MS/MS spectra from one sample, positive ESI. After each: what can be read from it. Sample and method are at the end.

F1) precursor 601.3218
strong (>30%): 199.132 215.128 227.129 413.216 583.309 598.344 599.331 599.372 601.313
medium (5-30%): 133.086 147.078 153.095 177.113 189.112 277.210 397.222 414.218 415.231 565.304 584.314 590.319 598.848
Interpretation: Best ion formula, uncertain: C30H49O12+. This scan alone may not settle the call. RT 5.0 min.

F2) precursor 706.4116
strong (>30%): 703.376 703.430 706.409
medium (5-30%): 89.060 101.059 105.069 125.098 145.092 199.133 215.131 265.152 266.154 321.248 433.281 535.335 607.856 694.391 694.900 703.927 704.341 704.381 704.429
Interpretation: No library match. No formula scored well. By mass alone: 105.069 C8H9+, 89.060 C4H9O2+. RT 5.0 min.

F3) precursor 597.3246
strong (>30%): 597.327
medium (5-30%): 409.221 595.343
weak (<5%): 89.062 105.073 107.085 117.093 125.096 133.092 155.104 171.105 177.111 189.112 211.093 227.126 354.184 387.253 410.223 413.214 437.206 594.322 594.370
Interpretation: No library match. No formula scored well. By mass alone: 107.085 C8H11+. RT 5.0 min.

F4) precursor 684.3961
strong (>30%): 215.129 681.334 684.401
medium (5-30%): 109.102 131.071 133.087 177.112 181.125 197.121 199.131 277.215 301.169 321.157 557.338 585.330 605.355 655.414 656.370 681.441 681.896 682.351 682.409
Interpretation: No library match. No formula scored well. By mass alone: 109.102 C8H13+. RT 5.0 min.

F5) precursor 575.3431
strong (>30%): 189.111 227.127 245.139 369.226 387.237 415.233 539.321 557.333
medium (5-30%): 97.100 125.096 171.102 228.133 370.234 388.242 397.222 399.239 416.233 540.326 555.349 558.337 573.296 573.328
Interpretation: Best ion formula, uncertain: C29H51O11+. RT 5.0 min.
Peak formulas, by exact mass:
  557.333: C29H49O10+ (loss of H2O)
  539.321: C29H47O9+ (loss of 2 H2O)
  415.233: C21H35O8+
  397.222: C21H33O7+
  387.237: C20H35O7+
  370.234: C20H34O6+•
  369.226: C20H33O6+
  245.139: C12H21O5+
  227.127: C12H19O4+
  189.111: C9H17O4+
  125.096: C8H13O+
  97.100: C7H13+

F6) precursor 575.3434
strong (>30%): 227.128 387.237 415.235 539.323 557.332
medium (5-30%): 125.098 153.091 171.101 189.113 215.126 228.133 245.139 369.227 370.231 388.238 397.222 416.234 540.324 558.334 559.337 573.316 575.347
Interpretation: Best ion formula, uncertain: C29H51O11+. RT 5.0 min.
Peak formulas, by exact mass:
  575.347: C29H51O11+ precursor
  557.332: C29H49O10+ (loss of H2O)
  397.222: C21H33O7+
  387.237: C20H35O7+
  369.227: C20H33O6+
  245.139: C12H21O5+
  227.128: C12H19O4+
  215.126: C11H19O4+
  189.113: C9H17O4+
  171.101: C9H15O3+
  153.091: C9H13O2+

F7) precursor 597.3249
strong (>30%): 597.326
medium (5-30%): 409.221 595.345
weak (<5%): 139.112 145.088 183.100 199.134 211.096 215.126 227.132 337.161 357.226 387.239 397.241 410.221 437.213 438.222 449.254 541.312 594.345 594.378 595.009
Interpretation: The ion is C29H50NaO11+. This scan alone may not settle the call. RT 5.0 min.

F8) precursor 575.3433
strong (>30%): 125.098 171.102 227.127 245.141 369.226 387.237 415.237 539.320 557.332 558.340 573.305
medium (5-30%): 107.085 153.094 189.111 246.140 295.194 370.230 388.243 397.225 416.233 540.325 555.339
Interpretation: Best ion formula, uncertain: C29H51O11+. RT 5.0 min.
Peak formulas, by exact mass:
  558.340: C29H50O10+•
  557.332: C29H49O10+ (loss of H2O)
  539.320: C29H47O9+ (loss of 2 H2O)
  387.237: C20H35O7+
  369.226: C20H33O6+
  246.140: C19H18+•
  227.127: C12H19O4+
  189.111: C9H17O4+
  171.102: C9H15O3+
  107.085: C8H11+

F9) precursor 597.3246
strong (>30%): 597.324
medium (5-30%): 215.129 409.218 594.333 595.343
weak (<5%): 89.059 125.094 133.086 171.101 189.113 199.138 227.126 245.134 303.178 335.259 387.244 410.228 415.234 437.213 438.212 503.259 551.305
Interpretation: The ion is C29H50NaO11+. This scan alone may not settle the call. RT 5.0 min.

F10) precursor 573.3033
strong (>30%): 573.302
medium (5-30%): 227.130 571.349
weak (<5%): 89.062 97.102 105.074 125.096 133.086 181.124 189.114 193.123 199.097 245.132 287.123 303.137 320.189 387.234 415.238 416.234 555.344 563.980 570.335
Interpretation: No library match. No formula scored well. By mass alone: 125.096 C8H13O+. RT 5.0 min.

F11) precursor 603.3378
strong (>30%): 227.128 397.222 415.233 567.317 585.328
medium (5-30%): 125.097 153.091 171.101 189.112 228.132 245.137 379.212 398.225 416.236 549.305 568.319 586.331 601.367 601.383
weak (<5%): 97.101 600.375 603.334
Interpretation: Best ion formula, uncertain: C30H51O12+. RT 5.1 min.
Peak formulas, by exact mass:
  603.334: C30H51O12+ precursor
  585.328: C30H49O11+ (loss of H2O)
  567.317: C30H47O10+ (loss of 2 H2O)
  549.305: C30H45O9+ (loss of 3 H2O)
  415.233: C21H35O8+
  397.222: C21H33O7+
  379.212: C21H31O6+
  227.128: C12H19O4+
  189.112: C9H17O4+
  171.101: C9H15O3+
  153.091: C9H13O2+
  125.097: C8H13O+
  97.101: C7H13+

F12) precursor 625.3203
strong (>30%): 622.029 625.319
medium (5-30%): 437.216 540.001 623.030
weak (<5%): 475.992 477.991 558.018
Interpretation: Best ion formula, uncertain: C30H50NaO12+. Another ion of the same compound would help confirm this. Some main peaks are unassigned, so the spectrum may be mixed. RT 5.1 min.

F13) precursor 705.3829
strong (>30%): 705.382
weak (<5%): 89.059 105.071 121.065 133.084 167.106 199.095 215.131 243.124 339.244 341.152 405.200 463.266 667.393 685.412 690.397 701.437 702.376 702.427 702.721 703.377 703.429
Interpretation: Best ion formula, uncertain: C36H58NaO12+. This scan alone may not settle the call. RT 5.1 min.

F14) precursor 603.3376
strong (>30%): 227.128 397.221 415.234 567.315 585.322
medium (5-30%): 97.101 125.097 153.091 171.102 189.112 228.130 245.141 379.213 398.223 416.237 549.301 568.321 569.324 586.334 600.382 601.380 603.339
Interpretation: The ion is C30H51O12+. (p = 0.99). RT 5.1 min.
Peak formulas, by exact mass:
  603.339: C30H51O12+ precursor
  586.334: C30H50O11+•
  568.321: C30H48O10+•
  567.315: C30H47O10+ (loss of 2 H2O)
  397.221: C21H33O7+
  379.213: C21H31O6+
  227.128: C12H19O4+
  189.112: C9H17O4+
  171.102: C9H15O3+
  153.091: C9H13O2+
  125.097: C8H13O+
  97.101: C7H13+

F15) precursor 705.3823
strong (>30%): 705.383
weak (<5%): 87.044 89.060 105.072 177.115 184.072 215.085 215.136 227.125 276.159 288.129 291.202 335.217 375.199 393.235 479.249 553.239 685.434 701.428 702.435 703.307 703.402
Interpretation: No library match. No formula scored well. By mass alone: 89.060 C4H9O2+, 87.044 C4H7O2+. RT 5.1 min.

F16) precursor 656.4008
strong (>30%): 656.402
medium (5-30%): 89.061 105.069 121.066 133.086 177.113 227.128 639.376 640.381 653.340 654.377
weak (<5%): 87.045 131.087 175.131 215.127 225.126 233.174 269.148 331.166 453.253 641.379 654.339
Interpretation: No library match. No formula scored well. RT 5.1 min.

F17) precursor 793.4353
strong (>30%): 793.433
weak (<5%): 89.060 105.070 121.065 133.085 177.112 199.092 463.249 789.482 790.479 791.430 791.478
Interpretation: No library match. No formula scored well. By mass alone: 121.065 C8H9O+, 105.070 C8H9+, 89.060 C4H9O2+. RT 5.1 min.

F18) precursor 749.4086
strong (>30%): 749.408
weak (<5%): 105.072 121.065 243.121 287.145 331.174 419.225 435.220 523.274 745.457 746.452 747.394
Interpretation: Best ion formula, uncertain: C38H62NaO13+. (p = 0.54). RT 5.1 min.
Peak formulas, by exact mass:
  749.408: C38H62NaO13+ precursor
  523.274: C24H43O12+
  419.225: C18H36NaO9+
  331.174: C16H27O7+
  287.145: C12H24NaO6+
  243.121: C10H20NaO5+
  121.065: C8H9O+

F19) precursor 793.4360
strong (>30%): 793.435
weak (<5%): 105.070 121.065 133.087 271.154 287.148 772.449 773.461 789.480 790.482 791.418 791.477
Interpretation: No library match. No formula scored well. By mass alone: 121.065 C8H9O+, 105.070 C8H9+. RT 5.2 min.

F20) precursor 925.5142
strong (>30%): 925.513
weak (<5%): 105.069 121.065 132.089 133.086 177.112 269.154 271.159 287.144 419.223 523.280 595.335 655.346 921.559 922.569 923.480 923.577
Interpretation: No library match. No formula scored well. By mass alone: 121.065 C8H9O+, 105.069 C8H9+. RT 5.2 min.

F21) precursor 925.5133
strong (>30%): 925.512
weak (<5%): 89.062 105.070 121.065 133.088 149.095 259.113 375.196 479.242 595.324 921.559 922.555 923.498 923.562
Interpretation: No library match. No formula scored well. By mass alone: 121.065 C8H9O+, 105.070 C8H9+. RT 5.2 min.

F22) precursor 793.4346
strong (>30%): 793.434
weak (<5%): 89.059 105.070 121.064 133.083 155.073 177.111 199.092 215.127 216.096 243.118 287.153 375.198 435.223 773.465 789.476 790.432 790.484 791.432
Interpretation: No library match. No formula scored well. By mass alone: 105.070 C8H9+, 89.059 C4H9O2+. RT 5.2 min.
